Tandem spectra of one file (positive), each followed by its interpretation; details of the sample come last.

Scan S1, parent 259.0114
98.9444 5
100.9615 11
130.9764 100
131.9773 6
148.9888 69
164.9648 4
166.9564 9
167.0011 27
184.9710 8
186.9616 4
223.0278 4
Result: Reads as inorganic or metal-containing ion. This scan alone may not settle the call. Confidence 0.70. Observed at 595 s.

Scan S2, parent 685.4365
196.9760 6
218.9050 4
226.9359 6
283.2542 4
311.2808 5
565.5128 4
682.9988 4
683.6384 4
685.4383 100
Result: Best ion formula, uncertain: C42H63NaO4P+. Another ion of the same compound would help confirm this. Observed at 539 s.

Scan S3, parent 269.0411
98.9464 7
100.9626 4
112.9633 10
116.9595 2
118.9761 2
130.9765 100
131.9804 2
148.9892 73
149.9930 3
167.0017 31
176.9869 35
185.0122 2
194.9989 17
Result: Reads as inorganic or metal-containing ion. Confidence 0.80. Observed at 575 s.

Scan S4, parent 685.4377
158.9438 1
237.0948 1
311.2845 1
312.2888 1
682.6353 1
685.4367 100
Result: Composition C42H63NaO4P+; not identified further. Another ion of the same compound would help confirm this. Observed at 504 s.

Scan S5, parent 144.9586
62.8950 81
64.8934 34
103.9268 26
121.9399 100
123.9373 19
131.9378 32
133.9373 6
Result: Reads as inorganic or metal-containing ion. Confidence 0.80. Observed at 553 s.

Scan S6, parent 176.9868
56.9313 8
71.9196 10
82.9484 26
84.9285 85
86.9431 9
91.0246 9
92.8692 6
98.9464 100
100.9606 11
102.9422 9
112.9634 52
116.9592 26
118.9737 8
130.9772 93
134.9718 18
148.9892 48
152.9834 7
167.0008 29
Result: Reads as inorganic or metal-containing ion. Confidence 0.80. Observed at 573 s.

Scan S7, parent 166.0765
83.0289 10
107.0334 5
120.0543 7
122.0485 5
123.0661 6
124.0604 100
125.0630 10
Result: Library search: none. No formula scored well. Observed at 551 s.

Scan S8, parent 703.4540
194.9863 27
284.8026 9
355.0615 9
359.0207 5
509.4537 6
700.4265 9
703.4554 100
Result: Best ion formula, uncertain: C35H69NaO10P+. Another ion of the same compound would help confirm this. Observed at 454 s.

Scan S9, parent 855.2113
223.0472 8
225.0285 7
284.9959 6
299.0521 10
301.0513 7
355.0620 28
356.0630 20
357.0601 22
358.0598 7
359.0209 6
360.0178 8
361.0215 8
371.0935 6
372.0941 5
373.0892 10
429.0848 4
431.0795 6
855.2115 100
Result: Best ion formula, uncertain: C42H40NaO18+. Confidence 0.77. Observed at 457 s.
Fragment ions: 855.2115 = C42H40NaO18+ (precursor); 431.0795 = C15H20NaO13+; 429.0848 = C12H22NaO15+; 373.0892 = C17H18NaO8+; 361.0215 = C7H14NaO15+; 359.0209 = C11H12NaO12+; 357.0601 = C18H13O8+; 299.0521 = C14H12NaO6+

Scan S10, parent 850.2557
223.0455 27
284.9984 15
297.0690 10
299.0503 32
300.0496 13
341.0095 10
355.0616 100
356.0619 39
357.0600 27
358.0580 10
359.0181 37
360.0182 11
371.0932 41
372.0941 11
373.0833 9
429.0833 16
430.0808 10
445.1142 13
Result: Best ion formula, uncertain: C42H44NO18+. Another ion of the same compound would help confirm this. Confidence 0.76. Observed at 459 s.
Fragment ions: 445.1142 = C22H21O10+; 429.0833 = C24H15NO7+•; 360.0182 = C9H12O15+•; 357.0600 = C18H13O8+; 356.0619 = C14H14NO10+; 300.0496 = C15H10NO6+; 223.0455 = C7H11O8+

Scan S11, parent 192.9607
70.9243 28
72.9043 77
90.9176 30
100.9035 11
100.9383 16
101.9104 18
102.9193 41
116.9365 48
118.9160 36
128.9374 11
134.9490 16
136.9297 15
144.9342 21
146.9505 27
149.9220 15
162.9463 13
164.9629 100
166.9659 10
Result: Reads as inorganic or metal-containing ion. Confidence 0.80. Observed at 569 s.

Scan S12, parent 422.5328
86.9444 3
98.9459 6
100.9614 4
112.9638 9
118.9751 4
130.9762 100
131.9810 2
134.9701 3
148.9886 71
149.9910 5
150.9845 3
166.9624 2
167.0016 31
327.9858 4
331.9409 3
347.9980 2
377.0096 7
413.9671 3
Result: Reads as inorganic or metal-containing ion. Confidence 0.80. Observed at 581 s.

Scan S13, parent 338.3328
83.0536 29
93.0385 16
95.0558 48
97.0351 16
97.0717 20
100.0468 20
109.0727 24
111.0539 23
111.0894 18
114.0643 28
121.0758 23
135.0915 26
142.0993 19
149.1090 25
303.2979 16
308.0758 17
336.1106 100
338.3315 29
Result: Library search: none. No formula scored well. Observed at 411 s.

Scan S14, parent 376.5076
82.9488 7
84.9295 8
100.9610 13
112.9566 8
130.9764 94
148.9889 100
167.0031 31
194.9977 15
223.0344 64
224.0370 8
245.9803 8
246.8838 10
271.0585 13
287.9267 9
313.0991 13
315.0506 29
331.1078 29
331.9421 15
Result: Reads as inorganic or metal-containing ion. This scan alone may not settle the call. Confidence 0.78. Observed at 575 s.

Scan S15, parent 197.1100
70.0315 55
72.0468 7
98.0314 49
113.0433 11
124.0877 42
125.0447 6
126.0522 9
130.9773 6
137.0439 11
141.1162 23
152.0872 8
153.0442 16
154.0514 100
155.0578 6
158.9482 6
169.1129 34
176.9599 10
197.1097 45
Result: Reads as inorganic or metal-containing ion. This scan alone may not settle the call. Confidence 0.73. Observed at 590 s.

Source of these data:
Acquired on: impact HD
Run details: run type: pooled QC
Data set: Human Skin Microbiome Isolates
